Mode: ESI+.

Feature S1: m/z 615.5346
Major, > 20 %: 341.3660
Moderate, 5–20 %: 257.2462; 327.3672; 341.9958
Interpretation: Ion formula probably C40H71O4+. A better scan would help confirm this. Much of the strong signal is not assigned to this ion. It comes off at 1085 s.

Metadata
Source: Homo sapiens
Acquired on: LTQ Orbitrap Velos
Material: cultured cells (lipid extract)
Strain: HEK293T cell line
Genotype: ZIKV NS4B expression
Method: positive ion mode lipidomics, LC-MS/MS
Project: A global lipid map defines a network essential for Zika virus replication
